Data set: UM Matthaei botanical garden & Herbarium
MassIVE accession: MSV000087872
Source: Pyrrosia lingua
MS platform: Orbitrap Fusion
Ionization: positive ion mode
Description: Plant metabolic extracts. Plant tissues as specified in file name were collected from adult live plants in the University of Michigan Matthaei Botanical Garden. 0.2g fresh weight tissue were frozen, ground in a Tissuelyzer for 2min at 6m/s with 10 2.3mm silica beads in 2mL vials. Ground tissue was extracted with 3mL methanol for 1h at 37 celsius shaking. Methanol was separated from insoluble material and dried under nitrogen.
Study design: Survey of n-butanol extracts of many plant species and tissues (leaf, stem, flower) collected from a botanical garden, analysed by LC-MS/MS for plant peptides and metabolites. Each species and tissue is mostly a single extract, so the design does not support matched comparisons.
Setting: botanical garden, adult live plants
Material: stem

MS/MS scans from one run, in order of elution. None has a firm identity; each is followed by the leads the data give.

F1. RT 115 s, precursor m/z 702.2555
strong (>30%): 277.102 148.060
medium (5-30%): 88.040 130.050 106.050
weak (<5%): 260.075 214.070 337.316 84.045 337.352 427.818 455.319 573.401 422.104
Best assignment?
By mass alone: 130.050 C5H8NO3+, 106.050 C3H8NO3+, 88.040 C3H6NO2+.

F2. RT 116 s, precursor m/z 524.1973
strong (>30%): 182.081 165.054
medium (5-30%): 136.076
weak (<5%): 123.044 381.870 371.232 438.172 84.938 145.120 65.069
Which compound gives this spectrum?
Tentative formulas, best first: C21H34NO14+ 0.83. Top candidate: [M+NH4]+ of C21H30O14. Assuming C21H34NO14+: fragments: 182.081 C9H12NO3+, 165.054 C9H9O3+, 123.044 C7H7O2+.

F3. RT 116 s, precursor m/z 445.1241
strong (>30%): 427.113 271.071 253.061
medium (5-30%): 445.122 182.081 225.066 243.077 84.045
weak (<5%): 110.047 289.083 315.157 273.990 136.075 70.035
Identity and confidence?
Tentative formulas, best first: C21H21N2O9+ 0.90. Top candidate: [M+H]+ of C21H20N2O9. Assuming C21H21N2O9+: main product ions: 427.113 C21H19N2O8+, 271.071 C14H11N2O4+, 253.061 C14H9N2O3+, 243.077 C13H11N2O3+, 225.066 C13H9N2O2+, 182.081 C9H12NO3+, 84.045 C4H6NO+. Mass differences fit H2O to 427.113.

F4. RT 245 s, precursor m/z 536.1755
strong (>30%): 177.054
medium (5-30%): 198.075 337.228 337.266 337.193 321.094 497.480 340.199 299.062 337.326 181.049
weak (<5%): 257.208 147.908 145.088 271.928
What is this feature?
Ion formula probably C25H30NO12+.
Peaks:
  m/z 177.054 C10H9O3+
  m/z 198.075 C9H12NO4+
  m/z 299.062 C9H15O11+

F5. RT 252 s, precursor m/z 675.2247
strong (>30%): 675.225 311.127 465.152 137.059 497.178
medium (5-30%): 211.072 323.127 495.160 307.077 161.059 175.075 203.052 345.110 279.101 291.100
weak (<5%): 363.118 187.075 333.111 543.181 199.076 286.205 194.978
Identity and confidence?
[M+Na]+ of C31H40O15; a weak lead is COc1cc(C2Oc3c(OC)cc(C=CCOC4OC(CO)C(O)C(O)C4OC4OCC(O)(CO)C4O)cc3C2CO)ccc1O or something close to it. Class: 2-arylbenzofuran flavonoids. Another ion of the same compound would help confirm this.
Peaks:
  m/z 137.059 C8H9O2+
  m/z 161.059 C10H9O2+
  m/z 175.075 C11H11O2+
  m/z 187.075 C12H11O2+
  m/z 194.978 C4H3O9+
  m/z 199.076 C13H11O2+
  m/z 203.052 C6H12NaO6+
  m/z 211.072 C12H12NaO2+
  m/z 291.100 C17H16NaO3+
  m/z 345.110 C20H18NaO4+
  m/z 363.118 C29H15+
  m/z 465.152 C24H26NaO8+
  m/z 497.178 C25H30NaO9+
  m/z 675.225 precursor

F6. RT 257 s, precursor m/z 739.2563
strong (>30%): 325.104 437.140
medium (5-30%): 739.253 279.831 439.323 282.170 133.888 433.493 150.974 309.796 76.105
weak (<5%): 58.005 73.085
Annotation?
Ion formula probably C33H43N2O17+. Another ion of the same compound would help confirm this.
Peaks:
  m/z 282.170 C15H24NO4+
  m/z 325.104 C14H17N2O7+
  m/z 437.140 C16H25N2O12+
  m/z 739.253 precursor

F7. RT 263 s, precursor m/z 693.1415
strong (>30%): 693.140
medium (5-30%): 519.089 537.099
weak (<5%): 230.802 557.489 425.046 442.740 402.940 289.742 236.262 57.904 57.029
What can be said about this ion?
Ion formula probably C32H30NaO16+.
Peaks:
  m/z 519.089 C25H20NaO11+
  m/z 537.099 C25H22NaO12+
  m/z 693.140 precursor
Candidates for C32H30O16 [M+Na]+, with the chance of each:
  O=C(O)C1=CC(O)C(O)C(OC(=O)C2=Cc3cc(O)c(O)cc3C(c3ccc(O)c(O)c3)C2C(=O)OC2CC(C(=O)O)=CC(O)C2O)C1 0.14
  none of these 0.86

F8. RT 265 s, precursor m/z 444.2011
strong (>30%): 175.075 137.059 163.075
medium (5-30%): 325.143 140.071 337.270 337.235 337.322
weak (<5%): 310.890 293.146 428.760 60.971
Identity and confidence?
Tentative formulas, best first: C24H30NO7+ 0.78. Assuming C24H30NO7+: fragments: 325.143 C20H21O4+, 175.075 C11H11O2+, 163.075 C10H11O2+, 137.059 C8H9O2+.

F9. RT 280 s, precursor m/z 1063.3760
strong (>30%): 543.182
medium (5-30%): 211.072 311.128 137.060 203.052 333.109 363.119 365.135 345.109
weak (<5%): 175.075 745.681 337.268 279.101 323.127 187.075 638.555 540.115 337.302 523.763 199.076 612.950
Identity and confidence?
Ion formula C52H64NaO22+; adduct and structure open. Some main peaks are unassigned, so the spectrum may be mixed.

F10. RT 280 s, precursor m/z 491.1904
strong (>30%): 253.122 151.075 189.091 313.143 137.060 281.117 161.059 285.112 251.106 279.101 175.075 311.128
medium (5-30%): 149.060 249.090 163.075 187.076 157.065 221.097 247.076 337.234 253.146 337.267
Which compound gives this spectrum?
Ion formula probably C25H31O10+.
Peaks:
  m/z 137.060 C8H9O2+
  m/z 149.060 C9H9O2+
  m/z 151.075 C9H11O2+
  m/z 157.065 C11H9O+
  m/z 161.059 C10H9O2+
  m/z 163.075 C10H11O2+
  m/z 175.075 C11H11O2+
  m/z 187.076 C12H11O2+
  m/z 189.091 C12H13O2+
  m/z 221.097 C16H13O+
  m/z 247.076 C17H11O2+
  m/z 251.106 C17H15O2+
  m/z 253.122 C17H17O2+
  m/z 279.101 C18H15O3+
  m/z 281.117 C18H17O3+
  m/z 285.112 C17H17O4+
  m/z 311.128 C19H19O4+
  m/z 313.143 C19H21O4+

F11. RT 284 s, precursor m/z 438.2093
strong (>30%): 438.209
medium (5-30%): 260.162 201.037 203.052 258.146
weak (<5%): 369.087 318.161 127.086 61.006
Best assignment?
Ion formula probably C20H33NNaO8+.
Peaks:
  m/z 201.037 C6H10NaO6+
  m/z 203.052 C6H12NaO6+
  m/z 258.146 C14H21NNaO2+
  m/z 260.162 C14H23NNaO2+
  m/z 438.209 precursor

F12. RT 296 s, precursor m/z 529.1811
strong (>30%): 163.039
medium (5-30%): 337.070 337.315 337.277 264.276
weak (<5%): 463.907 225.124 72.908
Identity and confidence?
Ion formula probably C29H30NaO8+. Another ion of the same compound would help confirm this.
Peaks:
  m/z 163.039 C9H7O3+
  m/z 225.124 C14H18NaO+

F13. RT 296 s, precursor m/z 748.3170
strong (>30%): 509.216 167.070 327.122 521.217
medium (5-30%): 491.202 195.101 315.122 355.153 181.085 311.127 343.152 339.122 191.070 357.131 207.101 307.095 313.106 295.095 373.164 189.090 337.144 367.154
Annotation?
Tentative formulas, best first: C30H55NO18P+ 0.14.

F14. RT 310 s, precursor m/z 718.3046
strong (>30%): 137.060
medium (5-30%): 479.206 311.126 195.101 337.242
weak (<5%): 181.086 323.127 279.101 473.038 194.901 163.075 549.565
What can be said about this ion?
Likely formula C36H44O14 ([M+NH4]+, ion C36H48NO14+). A better scan would help confirm this.
Peaks:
  m/z 137.060 C8H9O2+
  m/z 163.075 C10H11O2+
  m/z 181.086 C10H13O3+
  m/z 195.101 C11H15O3+
  m/z 279.101 C18H15O3+
  m/z 323.127 C20H19O4+
  m/z 479.206 C28H31O7+

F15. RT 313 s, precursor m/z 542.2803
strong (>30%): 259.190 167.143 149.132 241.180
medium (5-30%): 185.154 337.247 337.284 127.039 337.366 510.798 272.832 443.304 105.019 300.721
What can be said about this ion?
Ion formula probably C23H44NO13+.
Peaks:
  m/z 105.019 C3H5O4+
  m/z 127.039 C6H7O3+
  m/z 149.132 C11H17+
  m/z 167.143 C11H19O+
  m/z 185.154 C11H21O2+
  m/z 241.180 C14H25O3+
  m/z 259.190 C14H27O4+

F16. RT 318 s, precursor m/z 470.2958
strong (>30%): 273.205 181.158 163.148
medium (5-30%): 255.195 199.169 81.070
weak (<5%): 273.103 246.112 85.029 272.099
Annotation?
Ion formula probably C21H44NO10+.
Peaks:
  m/z 81.070 C6H9+
  m/z 163.148 C12H19+
  m/z 181.158 C12H21O+
  m/z 199.169 C12H23O2+
  m/z 255.195 C15H27O3+
  m/z 273.205 C15H29O4+

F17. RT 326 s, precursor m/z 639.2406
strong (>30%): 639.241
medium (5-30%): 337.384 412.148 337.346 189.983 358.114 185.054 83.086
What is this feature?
Ion formula C32H40NaO12+; adduct and structure open. Another ion of the same compound would help confirm this.

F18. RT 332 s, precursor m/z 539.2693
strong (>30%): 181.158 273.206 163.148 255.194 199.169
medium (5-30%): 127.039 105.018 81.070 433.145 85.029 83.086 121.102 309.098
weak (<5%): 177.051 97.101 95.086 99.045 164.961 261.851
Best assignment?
Ion formula probably C24H43O13+.
Peaks:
  m/z 81.070 C6H9+
  m/z 83.086 C6H11+
  m/z 85.029 C4H5O2+
  m/z 95.086 C7H11+
  m/z 97.101 C7H13+
  m/z 99.045 C5H7O2+
  m/z 105.018 C3H5O4+
  m/z 121.102 C9H13+
  m/z 127.039 C6H7O3+
  m/z 163.148 C12H19+
  m/z 181.158 C12H21O+
  m/z 199.169 C12H23O2+
  m/z 273.206 C15H29O4+

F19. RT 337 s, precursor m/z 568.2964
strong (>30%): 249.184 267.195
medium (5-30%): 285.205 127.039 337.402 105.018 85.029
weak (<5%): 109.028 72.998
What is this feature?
Likely formula C25H42O13 ([M+NH4]+, ion C25H46NO13+).
Peaks:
  m/z 85.029 C4H5O2+
  m/z 105.018 C3H5O4+
  m/z 127.039 C6H7O3+
  m/z 249.184 C16H25O2+
  m/z 267.195 C16H27O3+
  m/z 285.205 C16H29O4+

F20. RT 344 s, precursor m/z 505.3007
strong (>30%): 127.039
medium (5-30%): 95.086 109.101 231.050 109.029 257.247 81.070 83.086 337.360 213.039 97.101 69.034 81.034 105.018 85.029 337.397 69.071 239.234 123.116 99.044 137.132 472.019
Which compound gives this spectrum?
Ion formula probably C25H45O10+.
Peaks:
  m/z 69.034 C4H5O+
  m/z 69.071 C5H9+
  m/z 81.034 C5H5O+
  m/z 81.070 C6H9+
  m/z 83.086 C6H11+
  m/z 85.029 C4H5O2+
  m/z 95.086 C7H11+
  m/z 97.101 C7H13+
  m/z 99.044 C5H7O2+
  m/z 105.018 C3H5O4+
  m/z 109.029 C6H5O2+
  m/z 109.101 C8H13+
  m/z 123.116 C9H15+
  m/z 127.039 C6H7O3+
  m/z 137.132 C10H17+
  m/z 213.039 C9H9O6+
  m/z 231.050 C9H11O7+
  m/z 257.247 C16H33O2+

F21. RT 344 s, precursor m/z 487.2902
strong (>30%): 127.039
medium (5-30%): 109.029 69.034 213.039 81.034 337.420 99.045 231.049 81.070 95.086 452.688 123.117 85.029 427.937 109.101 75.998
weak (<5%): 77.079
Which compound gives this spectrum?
Ion formula probably C25H43O9+.
Peaks:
  m/z 69.034 C4H5O+
  m/z 81.034 C5H5O+
  m/z 81.070 C6H9+
  m/z 85.029 C4H5O2+
  m/z 95.086 C7H11+
  m/z 99.045 C5H7O2+
  m/z 109.029 C6H5O2+
  m/z 109.101 C8H13+
  m/z 123.117 C9H15+
  m/z 127.039 C6H7O3+
  m/z 213.039 C9H9O6+

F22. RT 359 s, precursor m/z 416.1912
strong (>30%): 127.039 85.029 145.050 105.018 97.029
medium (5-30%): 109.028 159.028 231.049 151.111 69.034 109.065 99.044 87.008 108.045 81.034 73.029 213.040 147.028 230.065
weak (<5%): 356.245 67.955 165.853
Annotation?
[M+NH4]+ of C19H26O9; a weak lead is Cc1ccc(C(C)C)cc1OC1OC(COC(=O)CC(=O)O)C(O)C(O)C1O or something close to it.
Peaks:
  m/z 69.034 C4H5O+
  m/z 73.029 C3H5O2+
  m/z 81.034 C5H5O+
  m/z 85.029 C4H5O2+
  m/z 87.008 C3H3O3+
  m/z 97.029 C5H5O2+
  m/z 99.044 C5H7O2+
  m/z 105.018 C3H5O4+
  m/z 109.028 C6H5O2+
  m/z 109.065 C7H9O+
  m/z 127.039 C6H7O3+
  m/z 145.050 C6H9O4+
  m/z 147.028 C5H7O5+
  m/z 151.111 C10H15O+
  m/z 159.028 C6H7O5+
  m/z 213.040 C9H9O6+
  m/z 230.065 C9H12NO6+
  m/z 231.049 C9H11O7+
Candidates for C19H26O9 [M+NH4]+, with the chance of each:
  Cc1ccc(C(C)C)cc1OC1OC(COC(=O)CC(=O)O)C(O)C(O)C1O 0.26
  Cc1ccc(C(C)C)c(OC2OC(COC(=O)CC(=O)O)C(O)C(O)C2O)c1 (in silico) 0.03
  none of these 0.71
